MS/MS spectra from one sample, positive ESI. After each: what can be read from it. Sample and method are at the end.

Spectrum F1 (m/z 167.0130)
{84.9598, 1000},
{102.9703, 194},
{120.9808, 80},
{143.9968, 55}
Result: Reads as inorganic or metal-containing ion. Observed at 572 s.

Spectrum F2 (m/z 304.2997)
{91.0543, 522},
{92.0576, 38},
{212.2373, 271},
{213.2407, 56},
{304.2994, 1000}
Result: [M]+ of C21H38N; a weak lead is Benzododecinium, CCCCCCCCCCCC[N+](C)(C)Cc1ccccc1 or something close to it. Likely class: Benzene and substituted derivatives. Observed at 594 s.
Chance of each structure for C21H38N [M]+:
Benzododecinium, CCCCCCCCCCCC[N+](C)(C)Cc1ccccc1, p=0.60
something else, p=0.40
Fragment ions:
m/z 304.2994 C21H38N+ precursor
m/z 212.2373 C14H30N+ (C7H8 lost)
m/z 91.0543 C7H7+

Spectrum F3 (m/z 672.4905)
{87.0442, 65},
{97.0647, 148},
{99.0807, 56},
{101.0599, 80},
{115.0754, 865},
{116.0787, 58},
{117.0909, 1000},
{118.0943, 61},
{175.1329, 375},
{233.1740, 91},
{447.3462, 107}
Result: Likely formula C33H66O12 ([M+NH4]+, ion C33H70NO12+). Observed at 579 s.
Chance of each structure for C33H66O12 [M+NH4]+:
CC(O)COC(C)COC(C)COC(C)COC(C)COC(C)COC(C)COC(C)COC(C)COC(C)COCC1CO1 (in silico), p=0.13
something else, p=0.87
Fragment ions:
m/z 233.1740 C12H25O4+
m/z 175.1329 C9H19O3+
m/z 117.0909 C6H13O2+
m/z 115.0754 C6H11O2+
m/z 101.0599 C5H9O2+
m/z 99.0807 C6H11O+
m/z 97.0647 C6H9O+
m/z 87.0442 C4H7O2+

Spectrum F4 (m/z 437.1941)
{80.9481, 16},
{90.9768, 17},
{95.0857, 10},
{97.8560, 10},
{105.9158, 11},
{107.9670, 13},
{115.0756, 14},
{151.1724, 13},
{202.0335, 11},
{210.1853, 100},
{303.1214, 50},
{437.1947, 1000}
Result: By mass alone: 115.0756 C6H11O2+, 95.0857 C7H11+. No confident formula. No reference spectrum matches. Observed at 593 s.

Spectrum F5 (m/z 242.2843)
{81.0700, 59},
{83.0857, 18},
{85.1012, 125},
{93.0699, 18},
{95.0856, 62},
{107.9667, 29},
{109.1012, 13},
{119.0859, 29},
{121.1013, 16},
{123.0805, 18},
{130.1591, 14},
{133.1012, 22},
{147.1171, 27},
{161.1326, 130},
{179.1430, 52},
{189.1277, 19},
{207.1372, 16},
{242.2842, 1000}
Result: Best ion formula, uncertain: C16H36N+. This scan alone may not settle the call. Observed at 575 s.

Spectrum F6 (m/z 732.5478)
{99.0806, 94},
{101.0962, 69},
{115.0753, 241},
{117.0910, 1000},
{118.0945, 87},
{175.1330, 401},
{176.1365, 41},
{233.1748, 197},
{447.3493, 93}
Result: [M+NH4]+ of C36H74O13; best candidate, uncertain: PPG (12), CC(O)COC(C)COC(C)COC(C)COC(C)COC(C)COC(C)COC(C)COC(C)COC(C)COC(C)COC(C)CO. Likely class: Organooxygen compounds. Observed at 591 s.
Chance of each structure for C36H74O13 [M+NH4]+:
PPG (12), CC(O)COC(C)COC(C)COC(C)COC(C)COC(C)COC(C)COC(C)COC(C)COC(C)COC(C)COC(C)CO, p=0.68
OCCCOCCCOCCCOCCCOCCCOCCCOCCCOCCCOCCCOCCCOCCCOCCCO, p=0.05
something else, p=0.27
Fragment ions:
m/z 233.1748 C12H25O4+
m/z 175.1330 C9H19O3+
m/z 117.0910 C6H13O2+
m/z 115.0753 C6H11O2+
m/z 101.0962 C6H13O+
m/z 99.0806 C6H11O+

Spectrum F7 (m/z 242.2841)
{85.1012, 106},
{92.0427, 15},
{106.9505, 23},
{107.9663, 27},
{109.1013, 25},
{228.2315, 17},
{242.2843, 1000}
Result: Ion formula C16H36N+; adduct and structure open. Observed at 569 s.

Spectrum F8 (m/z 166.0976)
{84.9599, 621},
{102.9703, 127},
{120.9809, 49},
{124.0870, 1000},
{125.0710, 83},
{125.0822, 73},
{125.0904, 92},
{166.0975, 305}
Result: Likely formula C8H11N3O ([M+H]+, ion C8H12N3O+). Observed at 595 s.
Fragment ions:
m/z 166.0975 C8H12N3O+ precursor
m/z 125.0710 C6H9N2O+ (C2H3N lost)
m/z 124.0870 C6H10N3+ (C2H2O lost)

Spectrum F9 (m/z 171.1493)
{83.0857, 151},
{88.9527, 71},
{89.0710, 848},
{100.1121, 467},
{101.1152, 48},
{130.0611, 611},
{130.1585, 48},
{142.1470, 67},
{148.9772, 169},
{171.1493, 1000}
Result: Likely formula C9H18N2O ([M+H]+, ion C9H19N2O+). Observed at 589 s.
Chance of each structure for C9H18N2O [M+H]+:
2-amino-N-cyclohexylpropanamide, CC(N)C(=O)NC1CCCCC1, p=0.25
1-Cyclohexyl-3-ethylurea, CCNC(=O)NC1CCCCC1, p=0.12
something else, p=0.63
Fragment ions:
m/z 171.1493 C9H19N2O+ precursor
m/z 100.1121 C6H14N+ (C3H5NO lost)
m/z 89.0710 C3H9N2O+ (C6H10 lost)
m/z 83.0857 C6H11+ (C3H8N2O lost)

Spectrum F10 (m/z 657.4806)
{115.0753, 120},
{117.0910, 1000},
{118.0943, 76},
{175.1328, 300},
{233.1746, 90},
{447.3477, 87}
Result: Likely PPG (11), CC(O)COC(C)COC(C)COC(C)COC(C)COC(C)COC(C)COC(C)COC(C)COC(C)COC(C)CO (C33H68O12, [M+H]+). Likely class: Organooxygen compounds. Observed at 566 s.
Chance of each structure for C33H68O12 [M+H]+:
PPG (11), CC(O)COC(C)COC(C)COC(C)COC(C)COC(C)COC(C)COC(C)COC(C)COC(C)COC(C)CO, p=0.88
something else, p=0.12
Fragment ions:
m/z 233.1746 C12H25O4+
m/z 175.1328 C9H19O3+
m/z 117.0910 C6H13O2+
m/z 115.0753 C6H11O2+

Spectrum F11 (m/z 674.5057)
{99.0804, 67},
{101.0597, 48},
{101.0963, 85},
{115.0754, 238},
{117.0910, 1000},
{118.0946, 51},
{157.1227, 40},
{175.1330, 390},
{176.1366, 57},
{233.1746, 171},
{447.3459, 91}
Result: Likely PPG (11), CC(O)COC(C)COC(C)COC(C)COC(C)COC(C)COC(C)COC(C)COC(C)COC(C)COC(C)CO (C33H68O12, [M+NH4]+). Likely class: Organooxygen compounds. Observed at 574 s.
Chance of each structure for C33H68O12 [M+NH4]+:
PPG (11), CC(O)COC(C)COC(C)COC(C)COC(C)COC(C)COC(C)COC(C)COC(C)COC(C)COC(C)CO, p=0.70
something else, p=0.30
Fragment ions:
m/z 233.1746 C12H25O4+
m/z 175.1330 C9H19O3+
m/z 157.1227 C9H17O2+
m/z 117.0910 C6H13O2+
m/z 115.0754 C6H11O2+
m/z 101.0963 C6H13O+
m/z 101.0597 C5H9O2+
m/z 99.0804 C6H11O+

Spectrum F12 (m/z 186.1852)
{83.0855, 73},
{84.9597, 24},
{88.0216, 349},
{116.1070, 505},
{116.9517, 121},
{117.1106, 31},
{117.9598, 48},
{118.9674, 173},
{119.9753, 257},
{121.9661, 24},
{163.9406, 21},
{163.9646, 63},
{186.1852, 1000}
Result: Likely formula C11H23NO ([M+H]+, ion C11H24NO+). Observed at 585 s.

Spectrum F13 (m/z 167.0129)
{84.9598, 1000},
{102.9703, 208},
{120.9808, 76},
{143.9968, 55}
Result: Reads as inorganic or metal-containing ion. Observed at 566 s.

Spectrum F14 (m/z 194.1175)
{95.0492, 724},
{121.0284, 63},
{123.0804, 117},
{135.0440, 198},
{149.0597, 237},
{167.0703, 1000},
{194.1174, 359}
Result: Ion formula C11H16NO2+; adduct and structure open. Observed at 585 s.
Fragment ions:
m/z 194.1174 C11H16NO2+ precursor
m/z 149.0597 C9H9O2+ (C2H7N lost)
m/z 135.0440 C8H7O2+ (C3H9N lost)
m/z 123.0804 C8H11O+ (C3H5NO lost)
m/z 121.0284 C7H5O2+ (C4H11N lost)
m/z 95.0492 C6H7O+ (C5H9NO lost)

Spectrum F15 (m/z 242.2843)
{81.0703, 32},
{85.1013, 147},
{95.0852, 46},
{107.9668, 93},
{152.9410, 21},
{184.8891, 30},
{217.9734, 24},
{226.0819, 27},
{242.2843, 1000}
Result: Ion formula C16H36N+; adduct and structure open. This scan alone may not settle the call. Observed at 564 s.

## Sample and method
Mass spectrometer: Q Exactive
Run type: blank
Method: positive mode
Dataset: Marine DOM Hawaii K-Bay Survey
Tags: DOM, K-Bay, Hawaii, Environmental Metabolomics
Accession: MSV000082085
